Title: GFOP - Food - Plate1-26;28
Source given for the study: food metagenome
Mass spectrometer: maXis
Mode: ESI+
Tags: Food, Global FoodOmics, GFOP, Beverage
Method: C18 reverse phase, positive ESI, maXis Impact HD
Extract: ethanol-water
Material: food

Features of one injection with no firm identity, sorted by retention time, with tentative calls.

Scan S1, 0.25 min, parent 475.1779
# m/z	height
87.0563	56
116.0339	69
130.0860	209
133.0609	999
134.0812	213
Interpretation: Low-mass fragments fit 134.0812 C5H12NO3+, 116.0339 C4H6NO3+. Formula: undetermined. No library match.

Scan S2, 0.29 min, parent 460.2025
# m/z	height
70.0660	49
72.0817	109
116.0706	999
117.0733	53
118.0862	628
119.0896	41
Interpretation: Low-mass fragments fit 118.0862 C5H12NO2+, 116.0706 C5H10NO2+. Tentative formulas, best first: C21H34NO8S+, score 0.12. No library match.

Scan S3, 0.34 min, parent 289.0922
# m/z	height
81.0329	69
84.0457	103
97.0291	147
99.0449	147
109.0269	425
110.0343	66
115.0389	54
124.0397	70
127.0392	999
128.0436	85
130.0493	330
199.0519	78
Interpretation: The ion is C12H17O8+. A better scan would help confirm this.
Assigned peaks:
  81.0329 C5H5O+
  97.0291 C5H5O2+
  99.0449 C5H7O2+
  115.0389 C5H7O3+
  127.0392 C6H7O3+

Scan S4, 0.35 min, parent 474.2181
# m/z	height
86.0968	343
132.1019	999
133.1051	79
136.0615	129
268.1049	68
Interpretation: Low-mass fragments fit 132.1019 C6H14NO2+, 86.0968 C5H12N+. Formula: undetermined. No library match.

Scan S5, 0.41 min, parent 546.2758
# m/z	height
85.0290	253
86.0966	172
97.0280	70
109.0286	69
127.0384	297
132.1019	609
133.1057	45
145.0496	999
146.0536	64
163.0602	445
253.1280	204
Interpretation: Low-mass fragments fit 132.1019 C6H14NO2+, 109.0286 C6H5O2+, 86.0966 C5H12N+, 85.0290 C4H5O2+. Formula: undetermined. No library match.

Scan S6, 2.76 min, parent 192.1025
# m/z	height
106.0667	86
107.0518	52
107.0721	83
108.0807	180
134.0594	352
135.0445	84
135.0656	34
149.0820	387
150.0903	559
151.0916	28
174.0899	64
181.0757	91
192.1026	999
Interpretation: The ion is C11H14NO2+. A better scan would help confirm this.

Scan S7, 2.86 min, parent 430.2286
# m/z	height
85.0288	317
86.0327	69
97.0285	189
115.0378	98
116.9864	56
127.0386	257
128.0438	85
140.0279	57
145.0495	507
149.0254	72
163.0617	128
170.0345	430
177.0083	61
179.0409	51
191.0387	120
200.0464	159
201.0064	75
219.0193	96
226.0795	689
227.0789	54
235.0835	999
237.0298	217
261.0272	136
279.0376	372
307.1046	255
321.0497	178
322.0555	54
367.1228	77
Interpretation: The ion is C17H36NO11+. A better scan would help confirm this.

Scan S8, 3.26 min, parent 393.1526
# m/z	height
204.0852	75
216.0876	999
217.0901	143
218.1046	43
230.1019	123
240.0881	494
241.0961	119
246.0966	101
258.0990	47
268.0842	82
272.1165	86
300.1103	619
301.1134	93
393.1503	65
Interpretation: Tentatively COC(=O)NC(C(=O)OC)C(O)Cc1c(C)nc2n(C)c3nc[nH]c3c(=O)n12 (C16H20N6O6, [M+H]+). Class: Carboxylic acids and derivatives.
Structure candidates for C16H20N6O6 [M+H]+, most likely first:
  COC(=O)NC(C(=O)OC)C(O)Cc1c(C)nc2n(C)c3nc[nH]c3c(=O)n12: 67%
  COC(=O)NC(CC(O)c1c(C)nc2n(C)c3nc[nH]c3c(=O)n12)C(=O)OC (in silico): 3%
  not listed: 30%
Assigned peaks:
  218.1046 C10H12N5O+
  230.1019 C10H16NO5+
  240.0881 C12H10N5O+
  241.0961 C12H11N5O+•
  246.0966 C8H14N4O5+•
  258.0990 C12H12N5O2+
  268.0842 C13H10N5O2+
  300.1103 C14H14N5O3+ (C2H7NO3 lost)
  393.1503 precursor

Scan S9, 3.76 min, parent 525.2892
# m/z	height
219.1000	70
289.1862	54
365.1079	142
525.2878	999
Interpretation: The ion is C22H46NaO12+. Another ion of the same compound would help confirm this.

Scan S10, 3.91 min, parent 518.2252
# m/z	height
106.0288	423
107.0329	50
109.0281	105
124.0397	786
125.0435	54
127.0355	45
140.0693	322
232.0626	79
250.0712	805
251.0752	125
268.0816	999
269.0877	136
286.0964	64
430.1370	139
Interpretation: Low-mass fragments fit 124.0397 C6H6NO2+. Formula: undetermined. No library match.

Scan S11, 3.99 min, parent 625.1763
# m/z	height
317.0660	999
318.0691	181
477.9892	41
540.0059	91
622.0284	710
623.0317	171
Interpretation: The ion is C28H33O16+. A better scan would help confirm this.

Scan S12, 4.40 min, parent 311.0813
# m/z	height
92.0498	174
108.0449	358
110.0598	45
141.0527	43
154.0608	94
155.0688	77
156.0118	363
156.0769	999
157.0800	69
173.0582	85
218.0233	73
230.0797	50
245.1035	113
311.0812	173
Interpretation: [M+H]+ of C12H14N4O4S, probably Sulfadimethoxine, COc1cc(NS(=O)(=O)c2ccc(N)cc2)nc(OC)n1.
Structure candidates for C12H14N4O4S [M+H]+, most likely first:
  Sulfadimethoxine, COc1cc(NS(=O)(=O)c2ccc(N)cc2)nc(OC)n1: 79%
  sulphamoprine, COc1cc(OC)nc(NS(=O)(=O)c2ccc(N)cc2)n1: 9%
  Sulfadoxine, COc1ncnc(NS(=O)(=O)c2ccc(N)cc2)c1OC: 5%
  not listed: 7%
Assigned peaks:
  92.0498 C6H6N+ (piece *c1ccc(N)cc1)
  108.0449 C6H6NO+
  110.0598 C6H8NO+
  154.0608 C6H8N3O2+ (piece *Nc1cc(OC)nc(OC)n1)
  156.0118 C6H6NO2S+ (piece *S(=O)(=O)c1ccc(N)cc1)
  156.0769 C6H10N3O2+ (piece *Nc1cc(OC)nc(OC)n1)
  218.0233 C6H8N3O4S+ (piece *S(=O)(=O)Nc1cc(OC)nc(OC)n1)
  245.1035 C12H13N4O2+ (H2O2S lost)
  311.0812 precursor

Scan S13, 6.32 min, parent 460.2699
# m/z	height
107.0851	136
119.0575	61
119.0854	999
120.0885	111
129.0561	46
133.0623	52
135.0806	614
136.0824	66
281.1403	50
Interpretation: Best ion formula, uncertain: C26H38NO6+. A better scan would help confirm this.
Assigned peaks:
  107.0851 C8H11+
  119.0854 C9H11+
  135.0806 C9H11O+

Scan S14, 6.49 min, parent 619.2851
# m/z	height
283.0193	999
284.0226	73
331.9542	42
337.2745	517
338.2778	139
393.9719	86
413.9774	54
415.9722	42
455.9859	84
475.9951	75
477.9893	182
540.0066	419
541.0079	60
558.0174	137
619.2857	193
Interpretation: Likely the lipid LPI 18:2 (C27H49O12P, [M+Na]+).
Assigned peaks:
  283.0193 C6H13NaO9P+
  337.2745 C21H37O3+
  619.2857 precursor

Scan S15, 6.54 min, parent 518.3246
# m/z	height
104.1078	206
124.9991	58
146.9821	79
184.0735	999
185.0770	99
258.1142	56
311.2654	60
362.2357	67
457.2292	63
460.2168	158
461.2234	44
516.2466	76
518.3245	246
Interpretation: Likely formula C26H48NO7P ([M+H]+, ion C26H49NO7P+). A better scan would help confirm this.
Assigned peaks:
  104.1078 C5H14NO+
  124.9991 C2H6O4P+
  184.0735 C5H15NO4P+
  518.3245 precursor

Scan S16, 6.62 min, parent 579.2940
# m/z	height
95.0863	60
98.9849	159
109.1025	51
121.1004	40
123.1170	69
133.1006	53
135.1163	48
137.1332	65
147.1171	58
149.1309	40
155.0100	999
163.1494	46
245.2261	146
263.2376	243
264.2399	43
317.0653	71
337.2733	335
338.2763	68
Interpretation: Best ion formula, uncertain: C27H48O11P+. Class: Glycerophospholipids.
Assigned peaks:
  95.0863 C7H11+
  98.9849 H4O4P+
  121.1004 C9H13+
  123.1170 C9H15+
  133.1006 C10H13+
  135.1163 C10H15+
  137.1332 C10H17+
  147.1171 C11H15+
  155.0100 C3H8O5P+
  245.2261 C18H29+
  263.2376 C18H31O+
  317.0653 C16H13O7+
  337.2733 C21H37O3+

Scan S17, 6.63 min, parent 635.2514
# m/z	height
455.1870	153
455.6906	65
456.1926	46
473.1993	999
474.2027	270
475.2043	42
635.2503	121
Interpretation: Neutral losses: C6H10O5 to 473.1993, C6H12O6 to 455.1870. Formula: undetermined. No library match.

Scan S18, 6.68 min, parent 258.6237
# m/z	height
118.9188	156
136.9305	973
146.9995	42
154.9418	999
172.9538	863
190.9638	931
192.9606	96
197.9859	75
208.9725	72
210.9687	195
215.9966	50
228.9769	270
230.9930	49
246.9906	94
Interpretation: Reads as inorganic or metal-containing ion.

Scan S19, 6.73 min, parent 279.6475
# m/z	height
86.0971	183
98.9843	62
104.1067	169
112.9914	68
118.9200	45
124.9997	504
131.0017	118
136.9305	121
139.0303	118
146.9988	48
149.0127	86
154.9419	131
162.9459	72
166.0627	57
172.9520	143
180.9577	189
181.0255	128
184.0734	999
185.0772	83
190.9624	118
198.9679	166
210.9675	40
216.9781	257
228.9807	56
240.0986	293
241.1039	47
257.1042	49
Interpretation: Formula: undetermined. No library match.
